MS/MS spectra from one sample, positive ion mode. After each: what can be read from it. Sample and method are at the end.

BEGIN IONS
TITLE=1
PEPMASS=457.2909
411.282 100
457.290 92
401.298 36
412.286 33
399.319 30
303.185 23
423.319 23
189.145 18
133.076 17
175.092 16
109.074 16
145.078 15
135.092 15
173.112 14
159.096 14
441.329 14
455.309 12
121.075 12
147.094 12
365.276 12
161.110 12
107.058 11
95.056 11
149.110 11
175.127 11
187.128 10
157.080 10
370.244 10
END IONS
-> Small ions: 135.092 C8H11N2+, 133.076 C8H9N2+. No confident formula. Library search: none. Retention 4.7 min.

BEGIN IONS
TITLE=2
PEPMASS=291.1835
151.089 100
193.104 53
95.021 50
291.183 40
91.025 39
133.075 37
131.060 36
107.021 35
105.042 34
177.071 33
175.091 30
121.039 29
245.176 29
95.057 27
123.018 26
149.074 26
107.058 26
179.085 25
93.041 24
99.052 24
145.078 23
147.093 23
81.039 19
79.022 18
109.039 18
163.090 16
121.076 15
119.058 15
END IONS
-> Small ions: 121.076 C7H9N2+. No confident formula. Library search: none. Retention 4.7 min.

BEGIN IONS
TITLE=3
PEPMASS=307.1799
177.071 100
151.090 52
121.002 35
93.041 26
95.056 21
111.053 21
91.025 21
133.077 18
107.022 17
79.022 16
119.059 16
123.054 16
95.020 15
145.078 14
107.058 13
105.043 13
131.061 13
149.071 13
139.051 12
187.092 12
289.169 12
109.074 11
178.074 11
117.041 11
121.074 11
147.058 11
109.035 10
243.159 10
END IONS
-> Losses from the precursor: H2O to 289.169. No confident formula. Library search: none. Retention 3.9 min.

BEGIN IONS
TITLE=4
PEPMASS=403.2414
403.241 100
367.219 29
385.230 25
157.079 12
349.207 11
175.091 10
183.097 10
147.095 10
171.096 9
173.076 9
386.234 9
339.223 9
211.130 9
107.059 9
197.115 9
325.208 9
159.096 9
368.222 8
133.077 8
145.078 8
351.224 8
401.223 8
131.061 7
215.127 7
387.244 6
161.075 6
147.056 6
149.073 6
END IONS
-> Losses from the precursor: H2O to 385.230, 2 H2O to 367.219. Small ions: 131.061 C8H7N2+. No confident formula. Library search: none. Retention 3.7 min.

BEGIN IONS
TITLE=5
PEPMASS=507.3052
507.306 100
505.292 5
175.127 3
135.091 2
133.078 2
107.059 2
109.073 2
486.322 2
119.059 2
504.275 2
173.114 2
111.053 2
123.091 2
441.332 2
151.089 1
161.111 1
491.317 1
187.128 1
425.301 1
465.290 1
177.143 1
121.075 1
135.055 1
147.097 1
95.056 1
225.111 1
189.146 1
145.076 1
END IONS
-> Small ions: 145.076 C9H9N2+, 123.091 C7H11N2+. No confident formula. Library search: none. Retention 4.8 min.

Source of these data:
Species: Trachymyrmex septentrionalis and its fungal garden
Mass spectrometer: impact HD
This injection: extract: dichloromethane:methanol 2:1; chamber: top; latitude and longitude as deposited: 34.92 N, 79.35 W; material: fungus garden
Title: Trachymyrmex septentrionalis fungus gardens - NJ2017-NC2019
MassIVE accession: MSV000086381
